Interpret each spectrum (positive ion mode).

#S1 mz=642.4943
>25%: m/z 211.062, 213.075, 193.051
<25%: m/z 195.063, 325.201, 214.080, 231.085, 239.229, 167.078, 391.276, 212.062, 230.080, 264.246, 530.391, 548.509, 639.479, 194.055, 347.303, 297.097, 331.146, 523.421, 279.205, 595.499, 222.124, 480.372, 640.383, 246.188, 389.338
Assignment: Best ion formula, uncertain: C36H68NO8+. Another ion of the same compound would help confirm this. RT = 10.4 min.
Annotated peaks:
211.062: C13H9NO2+•
213.075: C10H13O5+
230.080: C13H12NO3+
231.085: C10H15O6+
325.201: C18H29O5+

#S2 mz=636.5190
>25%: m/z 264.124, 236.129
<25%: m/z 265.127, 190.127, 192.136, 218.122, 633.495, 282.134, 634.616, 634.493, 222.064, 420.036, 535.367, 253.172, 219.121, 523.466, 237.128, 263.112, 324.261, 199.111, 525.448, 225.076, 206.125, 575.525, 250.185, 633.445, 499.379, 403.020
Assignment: Best ion formula, uncertain: C38H70NO6+. RT = 10.5 min

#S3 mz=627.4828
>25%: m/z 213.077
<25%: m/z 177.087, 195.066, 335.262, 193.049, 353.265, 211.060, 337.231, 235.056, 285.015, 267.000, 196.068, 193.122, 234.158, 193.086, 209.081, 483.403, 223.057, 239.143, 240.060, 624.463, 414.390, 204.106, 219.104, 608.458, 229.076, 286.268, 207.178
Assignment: Best ion formula, uncertain: C36H67O8+. Another ion of the same compound would help confirm this. RT = 10.3 min

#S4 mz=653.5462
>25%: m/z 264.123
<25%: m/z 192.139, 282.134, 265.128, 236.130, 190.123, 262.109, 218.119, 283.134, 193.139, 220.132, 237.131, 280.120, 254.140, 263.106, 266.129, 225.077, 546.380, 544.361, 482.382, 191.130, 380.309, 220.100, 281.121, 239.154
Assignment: Best ion formula, uncertain: C38H73N2O6+. Another ion of the same compound would help confirm this. RT = 10.5 min.
Annotated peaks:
190.123: C12H16NO+
192.139: C12H18NO+
236.130: C16H16N2+•
264.123: C14H18NO4+
282.134: C14H20NO5+

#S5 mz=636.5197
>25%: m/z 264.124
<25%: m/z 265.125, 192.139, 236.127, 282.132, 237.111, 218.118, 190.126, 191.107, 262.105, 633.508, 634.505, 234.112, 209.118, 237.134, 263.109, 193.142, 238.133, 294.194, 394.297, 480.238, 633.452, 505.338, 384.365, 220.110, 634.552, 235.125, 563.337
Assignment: Best ion formula, uncertain: C38H70NO6+. This scan alone may not settle the call. RT = 10.5 min

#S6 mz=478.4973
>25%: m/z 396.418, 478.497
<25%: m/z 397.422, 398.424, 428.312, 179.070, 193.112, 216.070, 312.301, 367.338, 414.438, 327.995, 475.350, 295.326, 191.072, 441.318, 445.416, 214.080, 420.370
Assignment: Best ion formula, uncertain: C32H64NO+. This scan alone may not settle the call. RT = 10.1 min.
Annotated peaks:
396.418: C26H54NO+ (loss of C6H10)
478.497: C32H64NO+ precursor

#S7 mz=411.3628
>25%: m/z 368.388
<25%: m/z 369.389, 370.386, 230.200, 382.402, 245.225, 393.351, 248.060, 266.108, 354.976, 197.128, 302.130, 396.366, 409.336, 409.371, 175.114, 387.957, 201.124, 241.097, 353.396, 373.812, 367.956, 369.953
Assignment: Best ion formula, uncertain: C29H47O+. This scan alone may not settle the call. Some main peaks are unassigned, so the spectrum may be mixed. RT = 10.4 min

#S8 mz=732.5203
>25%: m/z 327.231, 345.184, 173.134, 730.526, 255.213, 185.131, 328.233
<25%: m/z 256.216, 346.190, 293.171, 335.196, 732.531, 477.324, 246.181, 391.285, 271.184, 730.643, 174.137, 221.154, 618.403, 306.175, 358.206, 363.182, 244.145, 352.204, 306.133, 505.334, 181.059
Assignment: Composition C46H70NO6+; not identified further. This scan alone may not settle the call. RT = 10.4 min

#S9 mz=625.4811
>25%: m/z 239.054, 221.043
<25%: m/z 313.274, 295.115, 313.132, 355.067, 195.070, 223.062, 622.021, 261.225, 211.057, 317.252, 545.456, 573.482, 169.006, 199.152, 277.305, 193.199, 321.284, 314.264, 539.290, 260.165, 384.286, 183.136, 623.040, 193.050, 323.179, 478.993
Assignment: Candidate ion formulas, none certain: C32H69N2O7S+ (69% of fragment height). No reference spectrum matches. RT = 10.2 min

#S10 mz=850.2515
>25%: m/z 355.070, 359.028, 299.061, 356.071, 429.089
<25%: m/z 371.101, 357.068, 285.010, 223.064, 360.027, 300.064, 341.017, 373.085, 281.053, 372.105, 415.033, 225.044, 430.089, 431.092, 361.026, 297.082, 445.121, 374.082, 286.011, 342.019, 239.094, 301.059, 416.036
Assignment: Likely siloxane background ion. RT = 10.5 min

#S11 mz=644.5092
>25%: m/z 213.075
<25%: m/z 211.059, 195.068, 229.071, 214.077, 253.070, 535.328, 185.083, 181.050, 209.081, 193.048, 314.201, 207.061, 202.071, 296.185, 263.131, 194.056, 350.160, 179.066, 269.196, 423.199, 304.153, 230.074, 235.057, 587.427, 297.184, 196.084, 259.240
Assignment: A weak lead: HexCer 30:1;O2, C36H69NO8, [M+H]+. This scan alone may not settle the call. RT = 10.3 min.
Annotated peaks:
181.050: C9H9O4+
195.068: C13H9NO+•
209.081: C11H13O4+
213.075: C10H13O5+
229.071: C10H13O6+
253.070: C12H13O6+

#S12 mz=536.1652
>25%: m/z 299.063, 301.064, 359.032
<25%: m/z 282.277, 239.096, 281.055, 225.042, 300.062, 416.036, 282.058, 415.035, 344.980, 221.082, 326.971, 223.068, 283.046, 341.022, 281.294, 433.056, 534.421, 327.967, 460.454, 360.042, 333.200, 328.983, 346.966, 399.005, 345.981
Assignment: Likely siloxane background ion. This scan alone may not settle the call. RT = 10.6 min

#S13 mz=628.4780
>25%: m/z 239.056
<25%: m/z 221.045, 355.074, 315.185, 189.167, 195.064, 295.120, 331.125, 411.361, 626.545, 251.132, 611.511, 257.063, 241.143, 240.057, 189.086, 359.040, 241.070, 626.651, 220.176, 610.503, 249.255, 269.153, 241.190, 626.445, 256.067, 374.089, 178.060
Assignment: Best ion formula, uncertain: C35H66NO8+. This scan alone may not settle the call. RT = 10.1 min

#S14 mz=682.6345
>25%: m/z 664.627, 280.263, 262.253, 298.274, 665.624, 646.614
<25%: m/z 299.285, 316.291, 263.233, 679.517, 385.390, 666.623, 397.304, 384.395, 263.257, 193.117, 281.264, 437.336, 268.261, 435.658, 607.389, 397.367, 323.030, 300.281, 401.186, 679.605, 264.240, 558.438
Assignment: Composition C42H84NO5+; not identified further. RT = 10.5 min

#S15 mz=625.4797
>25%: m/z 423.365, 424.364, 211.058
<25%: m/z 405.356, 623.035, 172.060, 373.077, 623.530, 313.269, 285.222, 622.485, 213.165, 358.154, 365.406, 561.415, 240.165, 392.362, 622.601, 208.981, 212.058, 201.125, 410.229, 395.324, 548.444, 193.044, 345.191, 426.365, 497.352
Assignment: Best ion formula, uncertain: C40H65O5+. This scan alone may not settle the call. RT = 10.4 min

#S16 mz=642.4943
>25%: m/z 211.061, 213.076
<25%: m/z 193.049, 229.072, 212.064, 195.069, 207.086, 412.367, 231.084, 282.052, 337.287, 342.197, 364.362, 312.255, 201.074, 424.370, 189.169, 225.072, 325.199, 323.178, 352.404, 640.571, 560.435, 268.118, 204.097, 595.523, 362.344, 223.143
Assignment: Likely formula C36H64O8 ([M+NH4]+, ion C36H68NO8+). Another ion of the same compound would help confirm this. RT = 10.4 min.
Annotated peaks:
193.049: C10H9O4+
207.086: C8H15O6+
211.061: C10H11O5+
213.076: C10H13O5+

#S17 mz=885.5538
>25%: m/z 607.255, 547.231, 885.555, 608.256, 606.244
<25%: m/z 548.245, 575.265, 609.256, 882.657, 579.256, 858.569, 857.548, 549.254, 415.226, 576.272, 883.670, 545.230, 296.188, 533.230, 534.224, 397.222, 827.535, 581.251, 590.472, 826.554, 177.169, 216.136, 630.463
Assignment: Likely formula C55H72N4O6 ([M+H]+, ion C55H73N4O6+). Likely class: Tetrapyrroles and derivatives. RT = 10.4 min.
Annotated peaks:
547.231: C33H31N4O4+
548.245: C35H34NO5+
575.265: C35H35N4O4+
606.244: C35H34N4O6+•
607.255: C35H35N4O6+
885.555: C55H73N4O6+ precursor
Structure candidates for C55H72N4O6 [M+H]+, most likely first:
30% C=CC1=C(C)C2=NC1=CC1=NC(=C(CC)C1=CO)C=c1[nH]c3c(c1C)C(=O)C(C(=O)OC)C=3C1=NC(=C2)C(C)C1CCC(=O)OCC=C(C)CCCC(C)CCCC(C)CCCC(C)C
7% C=CC1=C(C)C2=NC1=CC1=NC(=CC3=NC4=C(C5=NC(=C2)C(C)C5CCC(=O)OCC=C(C)CCCC(C)CCCC(C)CCCC(C)C)C(O)(C(=O)OC)C(=O)C4=C3C)C(CC)=C1C
4% C=CC1=C2C=C3N=C(C=c4[nH]c5c(c4C)C(=O)C(C(=O)OC)C=5C4=NC(=CC(=N2)C1=CO)C(C)C4CCC(=O)OCC=C(C)CCCC(C)CCCC(C)CCCC(C)C)C(CC)=C3C
59% none of these

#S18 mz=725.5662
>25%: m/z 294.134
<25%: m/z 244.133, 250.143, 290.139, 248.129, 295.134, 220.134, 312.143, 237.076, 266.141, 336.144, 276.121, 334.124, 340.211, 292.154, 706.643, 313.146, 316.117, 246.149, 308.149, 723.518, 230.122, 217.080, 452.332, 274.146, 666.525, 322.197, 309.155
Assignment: Candidate ion formulas, none certain: C41H77N2O8+ (93% of fragment height). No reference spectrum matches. RT = 10.3 min

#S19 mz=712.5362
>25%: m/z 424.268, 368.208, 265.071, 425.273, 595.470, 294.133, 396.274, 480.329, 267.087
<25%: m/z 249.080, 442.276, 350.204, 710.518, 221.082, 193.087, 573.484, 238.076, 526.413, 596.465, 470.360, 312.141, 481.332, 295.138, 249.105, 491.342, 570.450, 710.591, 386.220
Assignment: Best ion formula, uncertain: C40H74NO9+. RT = 10.1 min.
Annotated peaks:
221.082: C15H11NO+•
265.071: C13H13O6+
267.087: C13H15O6+
294.133: C15H20NO5+
350.204: C27H26+•
368.208: C19H30NO6+
396.274: C22H38NO5+
424.268: C23H38NO6+
595.470: C39H63O4+

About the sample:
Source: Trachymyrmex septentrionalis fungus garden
Instrument: maXis
Sample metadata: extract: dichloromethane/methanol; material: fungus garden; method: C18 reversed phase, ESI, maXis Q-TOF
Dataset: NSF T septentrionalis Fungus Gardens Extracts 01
